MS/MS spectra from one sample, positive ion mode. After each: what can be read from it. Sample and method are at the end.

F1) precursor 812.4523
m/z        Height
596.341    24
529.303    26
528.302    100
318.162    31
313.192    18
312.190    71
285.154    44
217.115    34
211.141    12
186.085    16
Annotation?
Ion C36H62N9O12+, likely [M+H]+ of C36H61N9O12; structure open. Estimated probability 0.78. RT = 190 s.
Fragment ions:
  186.085 C7H12N3O3+

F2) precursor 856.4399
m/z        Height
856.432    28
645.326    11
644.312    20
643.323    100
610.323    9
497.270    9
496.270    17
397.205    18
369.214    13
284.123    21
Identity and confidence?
Ion C37H62N9O14+, likely [M+H]+ of C37H61N9O14; structure open. A better scan would help confirm this. Estimated probability 0.78. RT = 191 s

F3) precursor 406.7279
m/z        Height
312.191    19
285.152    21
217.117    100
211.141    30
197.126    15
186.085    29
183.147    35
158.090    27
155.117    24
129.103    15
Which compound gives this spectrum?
Unknown. RT = 192 s

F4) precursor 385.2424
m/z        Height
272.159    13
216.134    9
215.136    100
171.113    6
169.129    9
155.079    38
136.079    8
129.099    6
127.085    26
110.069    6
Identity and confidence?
Best ion formula, uncertain: C18H33N4O5+. Estimated probability 0.56. RT = 188 s.
Fragment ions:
  127.085 C6H11N2O+
  155.079 C7H11N2O2+
  215.136 C10H19N2O3+
  272.159 C12H22N3O4+

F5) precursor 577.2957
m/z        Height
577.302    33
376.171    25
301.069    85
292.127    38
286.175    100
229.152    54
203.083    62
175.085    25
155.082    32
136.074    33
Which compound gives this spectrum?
Ion C27H41N6O8+, likely [M+H]+ of C27H40N6O8; structure open. Estimated probability 0.86. RT = 193 s.
Fragment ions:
  136.074 C8H10NO+
  175.085 C10H11N2O+
  203.083 C16H11+
  229.152 C11H21N2O3+
  292.127 C14H18N3O4+
Ranked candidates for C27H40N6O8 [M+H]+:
  CC(C)CC(NC(=O)C1CCCN1C(=O)CNC(=O)C(CCC(N)=O)NC(=O)C(N)Cc1ccc(O)cc1)C(=O)O (in silico) 0.08
  CCC(C)C(NC(=O)C1CCCN1C(=O)CNC(=O)C(CCC(N)=O)NC(=O)C(N)Cc1ccc(O)cc1)C(=O)O (in silico) 0.03
  none of these 0.89

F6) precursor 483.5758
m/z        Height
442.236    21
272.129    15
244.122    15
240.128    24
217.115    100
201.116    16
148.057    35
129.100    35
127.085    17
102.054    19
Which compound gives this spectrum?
Fragments with one fitting formula: 102.054 C4H8NO2+. RT = 186 s

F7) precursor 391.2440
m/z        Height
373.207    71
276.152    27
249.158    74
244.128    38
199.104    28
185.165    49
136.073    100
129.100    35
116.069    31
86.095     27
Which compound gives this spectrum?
Fragments with one fitting formula: 116.069 C5H10NO2+, 86.095 C5H12N+. RT = 185 s

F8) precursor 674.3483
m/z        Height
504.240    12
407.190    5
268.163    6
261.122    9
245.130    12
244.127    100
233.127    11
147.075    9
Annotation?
[M+H]+ of C32H47N7O9; a weak lead is CC(N)C(=O)NC(C(=O)N1CCCC1C(=O)NC(Cc1ccc(O)cc1)C(=O)N1CCCC1C(=O)NC(CCC(N)=O)C(=O)O)C(C)C or something close to it. Estimated probability 0.50. RT = 185 s.
Fragment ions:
  147.075 C5H11N2O3+
  233.127 C13H17N2O2+
  261.122 C14H17N2O3+
  268.163 C13H22N3O3+
Ranked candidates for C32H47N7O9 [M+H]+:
  CC(N)C(=O)NC(C(=O)N1CCCC1C(=O)NC(Cc1ccc(O)cc1)C(=O)N1CCCC1C(=O)NC(CCC(N)=O)C(=O)O)C(C)C 0.50
  none of these 0.50

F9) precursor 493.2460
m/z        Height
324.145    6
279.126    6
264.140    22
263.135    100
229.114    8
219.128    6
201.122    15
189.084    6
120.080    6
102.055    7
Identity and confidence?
Fragments with one fitting formula: 120.080 C8H10N+, 102.055 C4H8NO2+. RT = 197 s

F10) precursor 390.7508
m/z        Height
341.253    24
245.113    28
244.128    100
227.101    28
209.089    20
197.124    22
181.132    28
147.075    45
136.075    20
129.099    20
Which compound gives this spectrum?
No annotation. RT = 188 s

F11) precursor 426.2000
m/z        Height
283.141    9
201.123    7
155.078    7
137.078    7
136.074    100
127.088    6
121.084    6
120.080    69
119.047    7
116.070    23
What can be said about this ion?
[M+H]+ of C23H27N3O5; a weak lead is Phe-Tyr-Pro, NC(Cc1ccccc1)C(=O)NC(Cc1ccc(O)cc1)C(=O)N1CCCC1C(=O)O or something close to it. Estimated probability 0.60. RT = 197 s.
Fragment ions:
  116.070 C5H10NO2+
  119.047 C8H7O+
  120.080 C8H10N+
  136.074 C8H10NO+
  201.123 C9H17N2O3+
  283.141 C17H19N2O2+
Ranked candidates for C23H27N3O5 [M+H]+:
  Phe-Tyr-Pro, NC(Cc1ccccc1)C(=O)NC(Cc1ccc(O)cc1)C(=O)N1CCCC1C(=O)O 0.60
  Tyr-Phe-Pro, NC(Cc1ccc(O)cc1)C(=O)NC(Cc1ccccc1)C(=O)N1CCCC1C(=O)O 0.09
  none of these 0.31

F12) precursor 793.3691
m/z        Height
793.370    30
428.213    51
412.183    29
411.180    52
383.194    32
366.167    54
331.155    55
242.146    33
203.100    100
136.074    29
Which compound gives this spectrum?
Best ion formula, uncertain: C35H53N8O13+. Estimated probability 0.69. RT = 187 s.
Fragment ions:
  136.074 C8H10NO+
  793.370 C35H53N8O13+ precursor

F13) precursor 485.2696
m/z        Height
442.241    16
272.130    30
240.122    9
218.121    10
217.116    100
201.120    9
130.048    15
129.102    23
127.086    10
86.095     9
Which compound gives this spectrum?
Best ion formula, uncertain: C21H37N6O7+. The call may need more than this one scan. Estimated probability 0.61. RT = 185 s.
Fragment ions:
  86.095 C5H12N+
  127.086 C6H11N2O+
  129.102 C6H13N2O+
  130.048 C5H8NO3+

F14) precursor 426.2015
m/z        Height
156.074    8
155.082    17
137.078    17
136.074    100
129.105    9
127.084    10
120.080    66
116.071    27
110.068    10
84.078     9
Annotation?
[M+H]+ of C23H27N3O5; a weak lead is Phe-Tyr-Pro, NC(Cc1ccccc1)C(=O)NC(Cc1ccc(O)cc1)C(=O)N1CCCC1C(=O)O or something close to it. Likely class: Carboxylic acids and derivatives. A better scan would help confirm this. Estimated probability 0.55. RT = 191 s.
Fragment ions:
  116.071 C5H10NO2+
  120.080 C8H10N+
  127.084 C6H11N2O+
  136.074 C8H10NO+
  156.074 C6H10N3O2+
Ranked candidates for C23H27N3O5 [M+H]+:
  Phe-Tyr-Pro, NC(Cc1ccccc1)C(=O)NC(Cc1ccc(O)cc1)C(=O)N1CCCC1C(=O)O 0.55
  Tyr-Phe-Pro, NC(Cc1ccc(O)cc1)C(=O)NC(Cc1ccccc1)C(=O)N1CCCC1C(=O)O 0.08
  none of these 0.37

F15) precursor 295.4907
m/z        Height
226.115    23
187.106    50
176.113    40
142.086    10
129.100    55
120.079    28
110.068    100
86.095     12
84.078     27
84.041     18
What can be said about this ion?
Fragments with one fitting formula: 86.095 C5H12N+. RT = 188 s

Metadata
Species: Mus musculus
MS platform: maXis
Preparation in this study: Fecal cultures exposed to bile acid conjugates, extracted, and analysed by LC-MS/MS on a Bruker maXis qTOF.
Sample: material: fecal culture; dose: 50 uM; method: LC-MS maXis; treatment: Phe-conjugated bile acid
Study: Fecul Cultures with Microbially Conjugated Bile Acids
